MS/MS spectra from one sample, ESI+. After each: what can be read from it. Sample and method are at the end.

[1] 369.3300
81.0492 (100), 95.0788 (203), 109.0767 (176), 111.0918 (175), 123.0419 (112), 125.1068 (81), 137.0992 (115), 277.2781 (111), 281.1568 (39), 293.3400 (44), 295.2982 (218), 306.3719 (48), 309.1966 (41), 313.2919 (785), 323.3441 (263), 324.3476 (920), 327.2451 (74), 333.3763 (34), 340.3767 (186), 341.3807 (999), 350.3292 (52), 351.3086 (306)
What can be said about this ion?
Low-mass fragments fit 125.1068 C7H13N2+, 111.0918 C6H11N2+, 109.0767 C6H9N2+. Formula: undetermined. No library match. Eluted at 2324 s.

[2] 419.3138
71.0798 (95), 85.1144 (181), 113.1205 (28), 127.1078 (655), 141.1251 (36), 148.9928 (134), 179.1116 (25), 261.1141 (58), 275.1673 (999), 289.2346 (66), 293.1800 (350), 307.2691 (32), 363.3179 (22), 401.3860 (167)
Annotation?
Ion formula probably C26H43O4+. Much of the strong signal is not assigned to this ion. Eluted at 2336 s.

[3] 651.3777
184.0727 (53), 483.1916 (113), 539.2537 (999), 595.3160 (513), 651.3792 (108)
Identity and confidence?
Precursor loses C4H8 to 595.3160. Tentative formulas, best first: C28H59O16+ (score 0.29, explains 96%). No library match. Eluted at 2337 s.

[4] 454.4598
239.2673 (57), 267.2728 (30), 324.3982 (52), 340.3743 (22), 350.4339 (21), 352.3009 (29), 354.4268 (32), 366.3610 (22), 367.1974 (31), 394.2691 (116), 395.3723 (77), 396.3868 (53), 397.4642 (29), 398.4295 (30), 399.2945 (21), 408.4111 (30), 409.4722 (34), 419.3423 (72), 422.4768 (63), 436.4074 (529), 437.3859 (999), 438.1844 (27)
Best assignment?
Ion formula C29H60NO2+; adduct and structure open. A better scan would help confirm this. Much of the strong signal is not assigned to this ion. Eluted at 2356 s.

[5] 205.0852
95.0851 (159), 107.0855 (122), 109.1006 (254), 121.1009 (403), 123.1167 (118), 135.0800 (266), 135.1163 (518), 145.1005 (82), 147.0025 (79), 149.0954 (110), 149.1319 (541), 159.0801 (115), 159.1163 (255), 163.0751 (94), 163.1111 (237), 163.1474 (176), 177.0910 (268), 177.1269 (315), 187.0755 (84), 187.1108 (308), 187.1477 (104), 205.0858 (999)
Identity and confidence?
Ion formula C12H13O3+; adduct and structure open. Eluted at 2356 s.

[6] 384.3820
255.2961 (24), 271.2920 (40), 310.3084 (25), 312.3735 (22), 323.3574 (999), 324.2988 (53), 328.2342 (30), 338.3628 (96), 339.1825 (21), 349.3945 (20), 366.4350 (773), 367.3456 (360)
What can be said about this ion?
Ion formula C24H50NO2+; adduct and structure open. Eluted at 2359 s.

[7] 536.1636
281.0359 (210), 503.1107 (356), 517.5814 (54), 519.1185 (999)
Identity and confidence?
Likely siloxane background ion. A better scan would help confirm this. Estimated probability 0.93. Eluted at 2361 s.

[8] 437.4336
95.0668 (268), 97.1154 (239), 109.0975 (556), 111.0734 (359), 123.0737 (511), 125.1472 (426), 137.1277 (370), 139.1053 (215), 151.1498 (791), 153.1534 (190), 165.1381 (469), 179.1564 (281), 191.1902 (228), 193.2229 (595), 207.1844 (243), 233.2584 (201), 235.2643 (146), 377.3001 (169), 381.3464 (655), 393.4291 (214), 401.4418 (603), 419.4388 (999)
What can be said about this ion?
Ion formula C29H57O2+; adduct and structure open. A better scan would help confirm this. Much of the strong signal is not assigned to this ion. Eluted at 2368 s.

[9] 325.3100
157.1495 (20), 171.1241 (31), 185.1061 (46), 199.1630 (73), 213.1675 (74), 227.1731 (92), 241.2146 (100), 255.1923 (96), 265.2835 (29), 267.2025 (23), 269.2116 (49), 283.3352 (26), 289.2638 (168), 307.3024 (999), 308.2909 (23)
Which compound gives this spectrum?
Ion formula C21H41O2+; adduct and structure open. A better scan would help confirm this. Eluted at 2377 s.

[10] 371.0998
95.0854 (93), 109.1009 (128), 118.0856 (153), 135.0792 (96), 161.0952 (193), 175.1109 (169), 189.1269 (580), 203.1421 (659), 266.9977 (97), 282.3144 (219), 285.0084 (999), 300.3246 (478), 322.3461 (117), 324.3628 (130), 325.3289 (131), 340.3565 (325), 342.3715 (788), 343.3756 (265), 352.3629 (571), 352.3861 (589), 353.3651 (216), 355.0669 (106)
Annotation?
Likely siloxane background ion. A better scan would help confirm this. Estimated probability 0.93. Eluted at 2386 s.

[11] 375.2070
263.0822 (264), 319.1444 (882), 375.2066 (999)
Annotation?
Precursor loses C4H8 to 319.1444. Tentative formulas, best first: C23H32ClO2+ (score 0.19, explains 100%). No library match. Eluted at 2392 s.

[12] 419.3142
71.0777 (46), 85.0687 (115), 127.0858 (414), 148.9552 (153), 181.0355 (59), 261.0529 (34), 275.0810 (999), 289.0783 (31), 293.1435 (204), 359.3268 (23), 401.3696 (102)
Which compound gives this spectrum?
Ion formula probably C26H43O4+. A better scan would help confirm this. Much of the strong signal is not assigned to this ion. Eluted at 2399 s.

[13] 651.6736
106.8774 (34), 107.8442 (30), 139.1316 (31), 140.9197 (28), 184.0730 (182), 185.0764 (39), 321.2831 (26), 324.1370 (27), 326.3408 (999, C21H44NO+), 401.1853 (40), 416.1830 (34), 539.2498 (105), 595.3132 (122), 598.0944 (31), 612.5833 (34)
Which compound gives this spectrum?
Ion formula probably C42H87N2O2+. Estimated probability 0.70. Eluted at 2407 s.

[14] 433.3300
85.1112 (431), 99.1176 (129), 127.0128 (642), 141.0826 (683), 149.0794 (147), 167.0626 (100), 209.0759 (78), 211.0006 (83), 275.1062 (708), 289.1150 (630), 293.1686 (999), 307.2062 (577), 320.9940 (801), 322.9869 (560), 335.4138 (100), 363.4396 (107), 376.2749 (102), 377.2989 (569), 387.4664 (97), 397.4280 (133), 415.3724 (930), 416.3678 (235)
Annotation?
Ion formula probably C27H45O4+. Much of the strong signal is not assigned to this ion. Eluted at 2418 s.

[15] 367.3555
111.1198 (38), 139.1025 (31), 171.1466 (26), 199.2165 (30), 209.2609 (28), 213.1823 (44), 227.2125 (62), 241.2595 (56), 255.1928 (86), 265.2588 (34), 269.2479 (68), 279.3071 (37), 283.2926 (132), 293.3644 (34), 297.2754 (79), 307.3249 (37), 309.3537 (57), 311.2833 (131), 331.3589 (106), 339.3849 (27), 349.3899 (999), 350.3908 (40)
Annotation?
Ion formula probably C24H47O2+. Much of the strong signal is not assigned to this ion. Eluted at 2426 s.

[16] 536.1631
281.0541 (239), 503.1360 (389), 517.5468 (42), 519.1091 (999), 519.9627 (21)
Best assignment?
Likely siloxane background ion. A better scan would help confirm this. Estimated probability 0.93. Eluted at 2428 s.

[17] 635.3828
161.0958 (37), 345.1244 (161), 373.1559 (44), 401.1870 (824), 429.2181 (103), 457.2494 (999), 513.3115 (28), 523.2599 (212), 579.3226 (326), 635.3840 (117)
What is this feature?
Precursor loses C4H8 to 579.3226. Tentative formulas, best first: C39H56O5P+ (score 0.21, explains 100%). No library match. Eluted at 2432 s.

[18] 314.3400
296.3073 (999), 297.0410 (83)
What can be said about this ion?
Ion formula probably C20H44NO+. A better scan would help confirm this. Estimated probability 0.83. Eluted at 2436 s.

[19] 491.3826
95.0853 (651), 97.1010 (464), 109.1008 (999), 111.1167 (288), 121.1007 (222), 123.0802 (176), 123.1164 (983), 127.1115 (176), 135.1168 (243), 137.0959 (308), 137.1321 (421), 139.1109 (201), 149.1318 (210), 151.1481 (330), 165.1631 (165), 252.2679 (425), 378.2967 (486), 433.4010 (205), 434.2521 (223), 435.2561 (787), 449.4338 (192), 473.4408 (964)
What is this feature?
Low-mass fragments fit 165.1631 C12H21+, 151.1481 C11H19+, 149.1318 C11H17+, 137.1321 C10H17+, 135.1168 C10H15+, 123.1164 C9H15+, 121.1007 C9H13+, 111.1167 C8H15+, 109.1008 C8H13+, 97.1010 C7H13+, 95.0853 C7H11+. Formula: undetermined. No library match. Eluted at 2442 s.

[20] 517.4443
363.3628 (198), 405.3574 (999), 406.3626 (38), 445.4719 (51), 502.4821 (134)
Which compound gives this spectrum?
Tentative formulas, best first: C30H61O6+ (score 0.42, explains 42%). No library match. Eluted at 2444 s.

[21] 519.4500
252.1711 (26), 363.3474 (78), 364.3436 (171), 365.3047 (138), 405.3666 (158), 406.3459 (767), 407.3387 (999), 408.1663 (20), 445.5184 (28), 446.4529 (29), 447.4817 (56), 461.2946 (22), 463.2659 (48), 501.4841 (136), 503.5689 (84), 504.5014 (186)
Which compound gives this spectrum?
Tentative formulas, best first: C32H59N2O3+ (score 0.55, explains 52%). If right, neutral C32H58N2O3, [M+H]+. Under C32H59N2O3+: peaks explained: 406.3459 C29H44N+, 365.3047 C23H41O3+. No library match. Eluted at 2446 s.

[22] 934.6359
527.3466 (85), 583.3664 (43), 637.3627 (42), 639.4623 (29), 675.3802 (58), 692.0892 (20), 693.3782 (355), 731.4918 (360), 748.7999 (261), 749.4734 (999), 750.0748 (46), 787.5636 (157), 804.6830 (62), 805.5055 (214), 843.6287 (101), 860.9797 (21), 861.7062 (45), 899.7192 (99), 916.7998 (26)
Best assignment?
Ion formula probably C56H88NO10+. A better scan would help confirm this. Much of the strong signal is not assigned to this ion. Eluted at 2448 s.

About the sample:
Sample origin: Homo sapiens
Mass spectrometer: LTQ Orbitrap Velos
Sample metadata: treatment: mock infection (control); material: primary lung fibroblasts; method: lipidomics LC-MS/MS, HSST3 column, positive mode; time: 36 h
Dataset: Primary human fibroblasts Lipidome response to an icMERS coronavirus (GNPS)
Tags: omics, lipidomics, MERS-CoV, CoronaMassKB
